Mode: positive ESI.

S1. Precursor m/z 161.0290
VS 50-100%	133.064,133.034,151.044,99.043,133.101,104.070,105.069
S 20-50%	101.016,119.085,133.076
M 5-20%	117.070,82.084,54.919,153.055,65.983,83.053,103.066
Reads as magnesium adduct ion (MgC4H9O5+). This scan alone may not settle the call. Observed at 49 s.

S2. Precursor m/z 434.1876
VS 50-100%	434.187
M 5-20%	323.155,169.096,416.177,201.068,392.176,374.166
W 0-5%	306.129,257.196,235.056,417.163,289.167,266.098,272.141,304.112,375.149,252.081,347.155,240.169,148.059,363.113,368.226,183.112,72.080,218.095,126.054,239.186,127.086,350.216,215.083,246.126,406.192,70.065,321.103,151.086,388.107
Likely formula C17H31N5O4S2 ([M+H]+, ion C17H32N5O4S2+). This scan alone may not settle the call. Observed at 59 s.
Peak assignments: 434.187 C17H32N5O4S2+ (precursor) | 406.192 C16H32N5O3S2+ (loss of CO) | 392.176 C15H30N5O3S2+ (loss of C2H2O) | 375.149 C15H27N4O3S2+ (loss of C2H5NO) | 374.166 C15H28N5O2S2+ (loss of C2H4O2) | 368.226 C17H30N5O4+ (loss of H2S2) | 363.113 C13H23N4O4S2+ (loss of C4H9N) | 350.216 C17H28N5O3+ (loss of H4OS2) | 347.155 C14H27N4O2S2+ (loss of C3H5NO2) | 323.155 C12H27N4O2S2+ | 321.103 C11H21N4O3S2+ | 306.129 C12H24N3O2S2+ | 304.112 C12H22N3O2S2+ | 289.167 C12H25N4O2S+ | 272.141 C12H22N3O2S+ | 266.098 C9H20N3O2S2+ | 257.196 C12H25N4O2+ | 252.081 C8H18N3O2S2+ | 246.126 C10H20N3O2S+ | 240.169 C12H22N3O2+ | 183.112 C9H15N2O2+ | 169.096 C8H13N2O2+ | 151.086 C8H11N2O+ | 148.059 C5H10NO4+ | 127.086 C6H11N2O+ | 126.054 C6H8NO2+ | 72.080 C4H10N+ | 70.065 C4H8N+

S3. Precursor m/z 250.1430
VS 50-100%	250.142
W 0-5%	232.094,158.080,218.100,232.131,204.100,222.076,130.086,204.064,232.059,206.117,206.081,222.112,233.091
Composition C14H20NO3+; not identified further. Another ion of the same compound would help confirm this. Observed at 72 s.

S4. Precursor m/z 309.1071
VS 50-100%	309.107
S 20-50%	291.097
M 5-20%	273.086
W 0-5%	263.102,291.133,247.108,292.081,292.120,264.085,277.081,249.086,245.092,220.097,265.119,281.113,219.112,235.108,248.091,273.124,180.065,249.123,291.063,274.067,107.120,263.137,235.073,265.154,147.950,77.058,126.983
Composition C14H17N2O6+; not identified further. Observed at 68 s.

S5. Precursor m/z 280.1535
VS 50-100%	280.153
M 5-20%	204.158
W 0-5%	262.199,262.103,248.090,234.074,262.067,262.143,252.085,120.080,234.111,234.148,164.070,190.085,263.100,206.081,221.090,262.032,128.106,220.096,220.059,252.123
Best ion formula, uncertain: C15H22NO4+. Another ion of the same compound would help confirm this. Observed at 77 s.

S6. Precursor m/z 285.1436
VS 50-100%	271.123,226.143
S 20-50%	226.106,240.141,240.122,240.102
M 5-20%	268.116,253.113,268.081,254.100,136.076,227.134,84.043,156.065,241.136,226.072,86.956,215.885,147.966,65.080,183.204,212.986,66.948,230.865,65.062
Composition C13H21N2O5+; not identified further. This scan alone may not settle the call. Some main peaks are unassigned, so the spectrum may be mixed. Observed at 53 s.

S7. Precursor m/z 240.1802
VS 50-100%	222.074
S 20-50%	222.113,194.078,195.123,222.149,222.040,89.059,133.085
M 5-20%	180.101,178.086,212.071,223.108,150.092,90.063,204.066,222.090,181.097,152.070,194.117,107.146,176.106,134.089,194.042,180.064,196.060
Composition C10H26NO5+; not identified further. This scan alone may not settle the call. Observed at 64 s.

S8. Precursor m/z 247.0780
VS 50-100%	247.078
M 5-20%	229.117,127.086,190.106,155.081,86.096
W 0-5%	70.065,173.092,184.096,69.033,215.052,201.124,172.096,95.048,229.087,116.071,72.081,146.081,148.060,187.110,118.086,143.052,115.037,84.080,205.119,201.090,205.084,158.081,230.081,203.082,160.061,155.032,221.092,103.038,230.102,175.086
Losses from the precursor: CH4O to 215.052, C5H8O4 to 115.037. Low-mass fragments fit 155.081 C7H11N2O2+, 127.086 C6H11N2O+, 103.038 C4H7O3+, 95.048 C6H7O+, 84.080 C5H10N+, 70.065 C4H8N+, 69.033 C4H5O+. Possible markers: 70.065 (proline immonium). Observed at 49 s.

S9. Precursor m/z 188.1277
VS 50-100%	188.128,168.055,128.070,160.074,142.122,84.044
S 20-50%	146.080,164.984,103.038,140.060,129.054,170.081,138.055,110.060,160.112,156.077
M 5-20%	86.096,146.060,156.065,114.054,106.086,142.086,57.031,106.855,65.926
Best ion formula, uncertain: C9H18NO3+. Observed at 66 s.
Peak assignments: 188.128 C9H18NO3+ (precursor) | 146.080 C6H12NO3+ (loss of C3H6) | 142.122 C8H16NO+ (loss of CH2O2) | 142.086 C7H12NO2+ (loss of C2H6O) | 129.054 C6H9O3+ (loss of C3H9N) | 128.070 C6H10NO2+ (loss of C3H8O) | 114.054 C5H8NO2+ (loss of C4H10O) | 110.060 C6H8NO+ (loss of C3H10O2) | 106.086 C4H12NO2+ (loss of C5H6O) | 103.038 C4H7O3+ (loss of C5H11N) | 86.096 C5H12N+ | 84.044 C4H6NO+

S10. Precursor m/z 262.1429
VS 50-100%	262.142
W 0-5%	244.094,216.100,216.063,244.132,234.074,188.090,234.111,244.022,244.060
Composition C15H20NO3+; not identified further. This scan alone may not settle the call. Observed at 82 s.

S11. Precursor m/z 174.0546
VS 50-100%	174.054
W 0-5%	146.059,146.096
Likely formula C10H7NO2 ([M+H]+, ion C10H8NO2+). This scan alone may not settle the call. Observed at 58 s.
Peak assignments: 174.054 C10H8NO2+ (precursor) | 146.059 C9H8NO+ (loss of CO)
Candidates for C10H7NO2 [M+H]+, with the chance of each: 8-hydroxyisoquinoline-5-carbaldehyde, O=Cc1ccc(O)c2cnccc12, p=0.08 | N-Phenylmaleimide, O=C1C=CC(=O)N1c1ccccc1, p=0.04 | 2-quinolinecarboxylic acid, O=C(O)c1ccc2ccccc2n1, p=0.03 | none of these, p=0.85

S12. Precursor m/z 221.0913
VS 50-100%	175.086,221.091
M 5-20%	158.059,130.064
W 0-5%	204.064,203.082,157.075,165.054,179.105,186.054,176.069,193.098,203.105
Tentatively Oxindolylalanine, NC(CC1C(=O)Nc2ccccc21)C(=O)O (C11H12N2O3, [M+H]+). Likely class: Indoles and derivatives. Observed at 84 s.
Peak assignments: 221.091 C11H13N2O3+ (precursor) | 204.064 C11H10NO3+ (loss of NH3) | 175.086 C10H11N2O+ (loss of CH2O2) | 158.059 C10H8NO+ (loss of CH5NO2) | 130.064 C9H8N+ (loss of C2H5NO3)
Candidates for C11H12N2O3 [M+H]+, with the chance of each: Oxindolylalanine, NC(CC1C(=O)Nc2ccccc21)C(=O)O, p=0.63 | O=C(O)C1CC2c3ccccc3NOC2N1, p=0.04 | 2-(3-amino-2-oxo-3,4-dihydro-1H-quinolin-4-yl)acetic acid, NC1C(=O)Nc2ccccc2C1CC(=O)O, p=0.04 | O=C(O)C1CC2(O)c3ccccc3NC2N1, p=0.03 | none of these, p=0.26

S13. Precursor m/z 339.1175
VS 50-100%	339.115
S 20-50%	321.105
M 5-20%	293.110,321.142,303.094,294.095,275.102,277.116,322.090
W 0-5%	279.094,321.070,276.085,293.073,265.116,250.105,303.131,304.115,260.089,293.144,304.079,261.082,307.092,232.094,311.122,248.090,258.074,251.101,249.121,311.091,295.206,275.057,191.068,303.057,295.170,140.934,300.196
Likely formula C15H18N2O7 ([M+H]+, ion C15H19N2O7+). Observed at 77 s.
Peak assignments: 339.115 C15H19N2O7+ (precursor) | 322.090 C15H16NO7+ (loss of NH3) | 321.105 C15H17N2O6+ (loss of H2O) | 311.122 C14H19N2O6+ (loss of CO) | 294.095 C14H16NO6+ (loss of CH3NO) | 277.116 C14H17N2O4+ (loss of CH2O3) | 276.085 C14H14NO5+ (loss of CH5NO2) | 265.116 C13H17N2O4+ (loss of C2H2O3) | 258.074 C14H12NO4+ (loss of CH7NO3) | 251.101 C12H15N2O4+ (loss of C3H4O3) | 250.105 C13H16NO4+ (loss of C2H3NO3) | 248.090 C13H14NO4+ (loss of C2H5NO3) | 232.094 C13H14NO3+

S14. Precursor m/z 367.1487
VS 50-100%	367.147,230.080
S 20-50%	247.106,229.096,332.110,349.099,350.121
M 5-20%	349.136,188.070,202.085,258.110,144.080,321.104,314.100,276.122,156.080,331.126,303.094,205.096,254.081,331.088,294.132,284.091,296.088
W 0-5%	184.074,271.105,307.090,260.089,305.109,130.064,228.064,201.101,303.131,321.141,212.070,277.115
Tentatively Tryptophan 2-C-mannoside, NC(Cc1c(C2OC(CO)C(O)C(O)C2O)[nH]c2ccccc12)C(=O)O (C17H22N2O7, [M+H]+). Observed at 68 s.
Peak assignments: 367.147 C17H23N2O7+ (precursor) | 350.121 C17H20NO7+ (loss of NH3) | 349.136 C17H21N2O6+ (loss of H2O) | 332.110 C17H18NO6+ (loss of H2O + NH3) | 314.100 C17H16NO5+ (loss of 2 H2O + NH3) | 307.090 C14H15N2O6+ (loss of C3H8O) | 303.131 C16H19N2O4+ (loss of CH2O2 + H2O) | 294.132 C15H20NO5+ (loss of C2H3NO2) | 284.091 C16H14NO4+ (loss of CH9NO3) | 276.122 C15H18NO4+ (loss of C2H5NO3) | 271.105 C15H15N2O3+ (loss of C2H8O4) | 258.110 C15H16NO3+ | 254.081 C15H12NO3+ | 247.106 C13H15N2O3+ | 230.080 C13H12NO3+ | 229.096 C13H13N2O2+ | 205.096 C11H13N2O2+ | 202.085 C12H12NO2+ | 201.101 C12H13N2O+ | 188.070 C11H10NO2+ | 184.074 C12H10NO+ | 156.080 C11H10N+ | 144.080 C10H10N+ | 130.064 C9H8N+
Candidates for C17H22N2O7 [M+H]+, with the chance of each: Tryptophan 2-C-mannoside, NC(Cc1c(C2OC(CO)C(O)C(O)C2O)[nH]c2ccccc12)C(=O)O, p=0.60 | O=C(O)C1Cc2c([nH]c3ccccc23)C(C(O)C(O)C(O)C(O)CO)N1, p=0.10 | 1-beta-D-Glucopyranosyl-L-tryptophan, NC(Cc1cn(C2OC(CO)C(O)C(O)C2O)c2ccccc12)C(=O)O, p=0.06 | none of these, p=0.24

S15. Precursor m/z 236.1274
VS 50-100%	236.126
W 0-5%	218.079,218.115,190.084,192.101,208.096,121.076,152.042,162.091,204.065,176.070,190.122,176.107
Best ion formula, uncertain: C13H18NO3+. Observed at 72 s.

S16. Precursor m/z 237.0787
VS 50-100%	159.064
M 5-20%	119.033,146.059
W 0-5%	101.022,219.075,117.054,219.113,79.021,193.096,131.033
Low-mass fragments fit 159.064 C7H11O4+, 119.033 C4H7O4+. Ranked ion formulas (unconfirmed): C9H17O5S+ (71% of fragment height). Observed at 57 s.

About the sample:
Source given for the study: environmental samples
Mass spectrometer: LTQ Orbitrap Elite
Material: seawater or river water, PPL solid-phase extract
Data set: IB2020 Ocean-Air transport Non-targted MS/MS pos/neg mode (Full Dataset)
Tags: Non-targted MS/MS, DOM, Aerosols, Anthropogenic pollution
